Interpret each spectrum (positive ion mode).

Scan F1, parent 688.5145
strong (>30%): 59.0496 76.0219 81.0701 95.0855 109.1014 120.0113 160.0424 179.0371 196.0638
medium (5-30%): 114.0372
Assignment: Fragments with one fitting formula: 109.1014 C8H13+, 95.0855 C7H11+, 81.0701 C6H9+, 59.0496 C3H7O+. Retention 6.3 min.

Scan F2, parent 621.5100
strong (>30%): 67.0546 [C5H7+] 81.0701 [C6H9+] 93.0699 [C7H9+] 95.0855 [C7H11+] 107.0855 [C8H11+] 109.1012 [C8H13+] 119.0856 [C9H11+] 121.1012 123.1169 [C9H15+] 133.1013 [C10H13+]
Assignment: Best ion formula, uncertain: C38H69O6+. This ion alone may not settle the call. Retention 6.4 min.

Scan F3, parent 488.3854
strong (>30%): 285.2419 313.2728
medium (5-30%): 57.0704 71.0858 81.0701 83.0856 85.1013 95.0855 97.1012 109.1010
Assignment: Formula candidates: C27H55NO4P+, score 0.27. Fragments with one fitting formula: 109.1010 C8H13+, 97.1012 C7H13+, 95.0855 C7H11+, 85.1013 C6H13+, 83.0856 C6H11+, 81.0701 C6H9+, 71.0858 C5H11+, 57.0704 C4H9+. Retention 6.4 min.

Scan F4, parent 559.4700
strong (>30%): 81.0700 [C6H9+] 93.0699 [C7H9+] 95.0856 [C7H11+] 109.1010 [C8H13+] 386.3787 559.4701 [precursor]
medium (5-30%): 67.0546 [C5H7+] 69.0701 [C5H9+] 83.0858 [C6H11+] 107.0855 [C8H11+]
Assignment: Best ion formula, uncertain: C36H63O4+. Retention 6.4 min.

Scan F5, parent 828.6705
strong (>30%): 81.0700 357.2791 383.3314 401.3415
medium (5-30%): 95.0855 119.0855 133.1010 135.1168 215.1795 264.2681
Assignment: Fragments with one fitting formula: 135.1168 C10H15+, 133.1010 C10H13+, 119.0855 C9H11+, 95.0855 C7H11+, 81.0700 C6H9+. Retention 6.4 min.

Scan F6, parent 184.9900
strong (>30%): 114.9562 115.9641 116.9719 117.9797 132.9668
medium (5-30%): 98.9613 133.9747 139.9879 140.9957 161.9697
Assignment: Likely inorganic or metal-containing ion. Retention 6.4 min.

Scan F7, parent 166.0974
strong (>30%): 122.0713 [C6H8N3+ (C2H4O lost)] 124.0869 [C6H10N3+ (C2H2O lost)] 125.0822 166.0975 [precursor]
medium (5-30%): 83.0605 [C4H7N2+ (C4H5NO lost)] 107.0603 [C6H7N2+ (C2H5NO lost)] 120.0807 148.0866 [C8H10N3+ (H2O lost)]
weak (<5%): 123.0664 138.1024 [C7H12N3+ (CO lost)]
Assignment: Ion C8H12N3O+, likely [M+H]+ of C8H11N3O; structure open. Retention 6.4 min.
Possible structures for C8H11N3O [M+H]+ (probability): N-[(2-methylpyrimidin-4-yl)methyl]acetamide, CC(=O)NCc1ccnc(C)n1: 0.05; CC(=O)Cc1cnc(C)nc1N (in silico): 0.05; Cc1ncc(CCC=O)c(N)n1 (in silico): 0.03; something else: 0.87

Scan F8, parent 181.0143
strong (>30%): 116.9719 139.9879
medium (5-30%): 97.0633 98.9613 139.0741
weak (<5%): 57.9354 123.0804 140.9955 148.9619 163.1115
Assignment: Probably not a sample metabolite as such: nickel adduct ion, NiC6H9N3+. Retention 6.4 min.

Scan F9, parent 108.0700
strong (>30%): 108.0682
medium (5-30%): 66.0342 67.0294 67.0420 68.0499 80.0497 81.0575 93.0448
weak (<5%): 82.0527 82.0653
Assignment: Fragments with one fitting formula: 80.0497 C5H6N+, 68.0499 C4H6N+, 67.0294 C3H3N2+, 66.0342 C4H4N+. Retention 6.4 min.

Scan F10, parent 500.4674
strong (>30%): 210.2215 [C14H28N+] 228.2321 [C14H30NO+] 482.4569 [C30H60NO3+ (H2O lost)]
medium (5-30%): 60.0448 [C2H6NO+] 67.0545 [C5H7+] 69.0703 [C5H9+] 81.0701 [C6H9+] 87.0441 [C4H7O2+] 95.0855 [C7H11+] 272.2580 [C16H34NO2+]
Assignment: Probably Cer 30:0;O3, C30H61NO4, as [M+H]+. Retention 6.4 min.

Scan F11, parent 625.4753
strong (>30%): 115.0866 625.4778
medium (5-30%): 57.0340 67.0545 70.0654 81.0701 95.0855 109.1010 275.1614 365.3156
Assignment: Formula candidates: C35H65N2O7+, score 0.08. Fragments with one fitting formula: 115.0866 C5H11N2O+, 109.1010 C8H13+, 95.0855 C7H11+, 81.0701 C6H9+, 70.0654 C4H8N+, 67.0545 C5H7+, 57.0340 C3H5O+. Commonly read as 70.0654 (proline immonium), though other structures fit. Retention 6.4 min.

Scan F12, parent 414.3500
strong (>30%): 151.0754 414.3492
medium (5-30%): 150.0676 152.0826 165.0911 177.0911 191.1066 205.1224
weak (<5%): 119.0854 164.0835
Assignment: Formula candidates: C24H49NO2P+, score 0.08. Retention 6.4 min.

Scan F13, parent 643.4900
strong (>30%): 59.0496 [C3H7O+] 73.0287 [C3H5O2+] 87.0441 [C4H7O2+] 643.4910 [precursor]
medium (5-30%): 57.0704 [C4H9+] 71.0858 [C5H11+] 81.0700 [C6H9+] 89.0598 95.0855 [C7H11+] 117.0908 [C6H13O2+]
Assignment: Ion C38H68NaO6+, likely [M+Na]+ of C38H68O6; structure open. This ion alone may not settle the call. Retention 6.4 min.

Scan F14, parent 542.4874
strong (>30%): 69.0702 [C5H9+] 81.0700 [C6H9+] 95.0856 [C7H11+] 107.0856 [C8H11+] 109.1012 [C8H13+] 121.1013 133.1013 [C10H13+]
medium (5-30%): 93.0699 [C7H9+] 119.0857 [C9H11+] 147.1169 [C11H15+]
Assignment: Best ion formula, uncertain: C34H65NNaO2+. This ion alone may not settle the call. Retention 6.5 min.

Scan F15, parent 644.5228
strong (>30%): 59.0497 [C3H7O+] 81.0701 [C6H9+] 95.0856 [C7H11+] 106.0499 [C3H8NO3+] 145.0609 [C5H9N2O3+] 223.2058 [C15H27O+] 237.2218 [C16H29O+] 294.2416 [C18H32NO2+]
medium (5-30%): 73.0288 [C3H5O2+] 280.2271 [C17H30NO2+]
Assignment: Tentatively CCCCCCCCCCC(=O)OC(CCCCCCCCCC)CCCCCCCC(=O)NCC(=O)NC(CO)C(=O)O or a related isomer (C35H66N2O7, [M+NH4]+). Likely class: Carboxylic acids and derivatives. Retention 6.5 min.

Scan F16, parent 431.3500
strong (>30%): 167.0703 [C9H11O3+] 431.3484 [precursor]
medium (5-30%): 57.0704 [C4H9+] 69.0701 [C5H9+] 71.0858 [C5H11+] 95.0855 [C7H11+] 119.0855 [C9H11+] 151.0753 [C9H11O2+] 165.0911 [C10H13O2+] 207.1019 [C12H15O3+]
Assignment: Ion C28H47O3+, likely [M+H]+ of C28H46O3; structure open. Retention 6.5 min.
Possible structures for C28H46O3 [M+H]+ (probability): CC(=CCC1=C(O)C(C)=C(C)C(=O)C1=O)CCCC(C)CCCC(C)CCCC(C)C: 0.25; CC1=C(C)C2=C(CCC(C)(CCCC(C)CCCC(C)CCCC(C)C)O2)C(=O)C1=O: 0.19; 2-hexadecyl-2,7,8-trimethyl-3,4-dihydrochromene-5,6-dione, CCCCCCCCCCCCCCCCC1(C)CCC2=C(O1)C(C)=C(C)C(=O)C2=O: 0.03; something else: 0.53

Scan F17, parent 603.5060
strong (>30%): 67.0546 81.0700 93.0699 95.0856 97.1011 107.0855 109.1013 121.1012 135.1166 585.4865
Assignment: Fragments with one fitting formula: 135.1166 C10H15+, 109.1013 C8H13+, 107.0855 C8H11+, 97.1011 C7H13+, 95.0856 C7H11+, 93.0699 C7H9+, 81.0700 C6H9+, 67.0546 C5H7+. Retention 6.5 min.

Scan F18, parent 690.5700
strong (>30%): 81.0700 [C6H9+] 95.0856 [C7H11+] 299.2575 [C18H35O3+] 357.2795 [C24H37O2+]
medium (5-30%): 59.0497 [C3H7O+] 69.0701 [C5H9+] 83.0857 [C6H11+] 109.1013 [C8H13+] 147.1165 [C11H15+] 355.2633 [C24H35O2+]
Assignment: Ion C42H76NO6+, likely [M+NH4]+ of C42H72O6; structure open. Retention 6.5 min.

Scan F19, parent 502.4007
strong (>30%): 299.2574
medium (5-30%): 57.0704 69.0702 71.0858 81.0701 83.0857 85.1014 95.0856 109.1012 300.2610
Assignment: Formula candidates: C28H57NO4P+, score 0.22; C30H52N3O3+, score 0.16. Fragments with one fitting formula: 109.1012 C8H13+, 95.0856 C7H11+, 85.1014 C6H13+, 83.0857 C6H11+, 81.0701 C6H9+, 71.0858 C5H11+, 69.0702 C5H9+, 57.0704 C4H9+. Retention 6.5 min.

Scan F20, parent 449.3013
strong (>30%): 98.9841 [H4O4P+] 155.0105 [C3H8O5P+] 183.0417 [C5H12O5P+]
medium (5-30%): 69.0705 [C5H9+] 81.0703 [C6H9+] 83.0860 [C6H11+] 95.0856 [C7H11+] 109.1015 [C8H13+] 127.0153 [C2H8O4P+] 165.0915 [C10H13O2+]
Assignment: Tentatively the lipid LPA O-20:2 (C23H45O6P, [M+H]+). Retention 6.5 min.

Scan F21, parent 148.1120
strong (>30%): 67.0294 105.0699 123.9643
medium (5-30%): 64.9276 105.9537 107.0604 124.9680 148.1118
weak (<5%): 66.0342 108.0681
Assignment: Composition C10H14N+; not identified further. A better scan would help confirm this. Some main peaks are unassigned, so the spectrum may be mixed. Retention 6.6 min.

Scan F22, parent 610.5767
strong (>30%): 81.0700 [C6H9+] 83.0856 [C6H11+] 95.0855 [C7H11+] 97.1012 [C7H13+] 121.1012 135.1168 [C10H15+] 149.1325 [C11H17+] 247.2418 [C18H31+] 265.2521 [C18H33O+] 311.2936 [C20H39O2+]
Assignment: Tentatively 2-[(Z)-octadec-9-enoyl]oxyethyl octadecanoate, CCCCCCCCC=CCCCCCCCC(=O)OCCOC(=O)CCCCCCCCCCCCCCCCC or a related isomer (C38H72O4, [M+NH4]+). Likely class: Fatty Acyls. Retention 6.6 min.

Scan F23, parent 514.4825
strong (>30%): 224.2372 [C15H30N+] 242.2477 [C15H32NO+] 496.4722 [C31H62NO3+ (H2O lost)]
medium (5-30%): 60.0449 [C2H6NO+] 69.0702 [C5H9+] 81.0700 [C6H9+] 83.0857 [C6H11+] 95.0855 [C7H11+] 272.2578 [C16H34NO2+] 497.4752
Assignment: Tentatively the lipid Cer 31:0;O3 (C31H63NO4, [M+H]+). Retention 6.6 min.

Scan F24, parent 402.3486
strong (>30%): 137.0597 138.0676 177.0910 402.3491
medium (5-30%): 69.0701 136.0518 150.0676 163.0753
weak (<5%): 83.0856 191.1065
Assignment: Formula candidates: C23H49NO2P+, score 0.11. Fragments with one fitting formula: 83.0856 C6H11+, 69.0701 C5H9+. Retention 6.6 min.

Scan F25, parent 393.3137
strong (>30%): 268.1817 [C19H24O+•] 393.3148 [precursor]
medium (5-30%): 57.0703 [C4H9+] 69.0702 [C5H9+] 83.0855 [C6H11+] 109.1011 [C8H13+] 267.1735 [C19H23O+ (C9H18 lost)] 269.1866
weak (<5%): 95.0853 [C7H11+] 199.1119 [C14H15O+ (C14H26 lost)]
Assignment: Tentatively Ergosta-4,6,8(14),22-tetraen-3-one, CC(C)C(C)C=CC(C)C1CCC2=C3C=CC4=CC(=O)CCC4(C)C3CCC21C (C28H40O, [M+H]+). Retention 6.6 min.
Possible structures for C28H40O [M+H]+ (probability): Ergosta-4,6,8(14),22-tetraen-3-one, CC(C)C(C)C=CC(C)C1CCC2=C3C=CC4=CC(=O)CCC4(C)C3CCC21C: 0.67; something else: 0.33

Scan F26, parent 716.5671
strong (>30%): 264.2682 [C18H34N+]
medium (5-30%): 81.0700 [C6H9+] 252.2684 [C17H34N+] 282.2781 [C18H36NO+] 518.4933 [C34H64NO2+ (C6H14O7 lost)] 536.5015 [C34H66NO3+ (C6H12O6 lost)]
weak (<5%): 59.0496 95.0856 [C7H11+] 265.2718 506.4919 [C33H64NO2+]
Assignment: Probably HexCer 34:1;O3, C40H77NO9, as [M+H]+. Retention 6.6 min.

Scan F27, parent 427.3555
strong (>30%): 165.0910 [C10H13O2+]
medium (5-30%): 69.0702 [C5H9+] 81.0700 [C6H9+] 83.0856 [C6H11+] 95.0856 [C7H11+] 97.1012 [C7H13+] 109.1013 [C8H13+] 149.0961 [C10H13O+] 191.1066 [C12H15O2+] 205.1223 [C13H17O2+]
Assignment: Tentatively CC(C)=CCCC(C)=CCCC(C)CCCC1(C)CCc2c(C)c(O)c(C)c(C)c2O1 or a related isomer (C29H46O2, [M+H]+). Likely class: Prenol lipids. Retention 6.6 min.
Possible structures for C29H46O2 [M+H]+ (probability): CC(C)=CCCC(C)=CCCC(C)CCCC1(C)CCc2c(C)c(O)c(C)c(C)c2O1: 0.30; something else: 0.70

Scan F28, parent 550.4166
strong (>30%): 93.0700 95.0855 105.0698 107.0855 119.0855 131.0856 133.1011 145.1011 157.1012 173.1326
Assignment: Fragments with one fitting formula: 173.1326 C13H17+, 157.1012 C12H13+, 145.1011 C11H13+, 133.1011 C10H13+, 131.0856 C10H11+, 119.0855 C9H11+, 107.0855 C8H11+, 105.0698 C8H9+, 95.0855 C7H11+, 93.0700 C7H9+. Retention 6.6 min.

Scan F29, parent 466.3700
strong (>30%): 57.0704 [C4H9+] 71.0858 [C5H11+] 73.0287 [C3H5O2+] 89.0598 133.0858 183.0423 239.1486 [C10H23O6+]
medium (5-30%): 85.1012 [C6H13+] 155.0105 421.3509 [C23H49O6+ (CH3NO lost)]
Assignment: Best ion formula, uncertain: C24H52NO7+. A better scan would help confirm this. Retention 6.6 min.

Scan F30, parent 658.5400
strong (>30%): 106.0500 [C3H8NO3+] 145.0607 [C5H9N2O3+] 237.2216 [C16H29O+] 266.2479 [C17H32NO+] 294.2422 [C18H32NO2+] 381.2747
medium (5-30%): 60.0448 [C2H6NO+] 308.2580 [C19H34NO2+] 312.2507 623.5005 [C36H67N2O6+ (H2O + NH3 lost)]
Assignment: Tentatively CCCCCCCCCCCCCCCCCCC(=O)OC(CCCCC)CCCCCC(=O)NCC(=O)NC(CO)C(=O)O or a related isomer (C36H68N2O7, [M+NH4]+). Likely class: Carboxylic acids and derivatives. Retention 6.6 min.

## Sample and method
Organism or sample type: Homo sapiens
Mass spectrometer: Q Exactive
This injection: method: C18 positive ESI, Q Exactive; material: feces; clinical group: healthy; extract: ethanol-water (9:1)
Study: Amerindians UrbanizationGradient
Tags: feces, urine, skin, urban
